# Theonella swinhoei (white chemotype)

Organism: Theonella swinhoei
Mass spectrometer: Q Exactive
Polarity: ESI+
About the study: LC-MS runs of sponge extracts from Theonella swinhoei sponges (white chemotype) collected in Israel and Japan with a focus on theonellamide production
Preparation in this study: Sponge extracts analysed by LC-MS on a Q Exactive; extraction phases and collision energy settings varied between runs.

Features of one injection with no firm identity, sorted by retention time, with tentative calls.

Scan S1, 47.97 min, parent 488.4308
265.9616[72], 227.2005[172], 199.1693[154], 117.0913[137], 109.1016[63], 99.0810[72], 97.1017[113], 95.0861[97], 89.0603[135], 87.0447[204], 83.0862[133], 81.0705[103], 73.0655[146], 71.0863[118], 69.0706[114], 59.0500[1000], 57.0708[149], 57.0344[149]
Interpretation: Small ions: 117.0913 C6H13O2+, 109.1016 C8H13+, 99.0810 C6H11O+, 97.1017 C7H13+, 95.0861 C7H11+, 89.0603 C4H9O2+, 87.0447 C4H7O2+, 83.0862 C6H11+, 81.0705 C6H9+, 73.0655 C4H9O+, 71.0863 C5H11+, 69.0706 C5H9+, 59.0500 C3H7O+, 57.0708 C4H9+, 57.0344 C3H5O+.

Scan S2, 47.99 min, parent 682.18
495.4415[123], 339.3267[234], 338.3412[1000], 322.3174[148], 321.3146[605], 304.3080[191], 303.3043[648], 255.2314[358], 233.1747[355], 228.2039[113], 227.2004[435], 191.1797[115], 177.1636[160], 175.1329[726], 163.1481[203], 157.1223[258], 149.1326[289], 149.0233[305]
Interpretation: Small ions: 149.1326 C11H17+.

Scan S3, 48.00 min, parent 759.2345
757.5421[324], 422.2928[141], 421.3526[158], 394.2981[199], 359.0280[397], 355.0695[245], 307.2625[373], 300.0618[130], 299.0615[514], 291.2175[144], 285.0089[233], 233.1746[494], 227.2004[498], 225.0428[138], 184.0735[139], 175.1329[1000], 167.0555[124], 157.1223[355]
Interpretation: Reads as siloxane background ion.
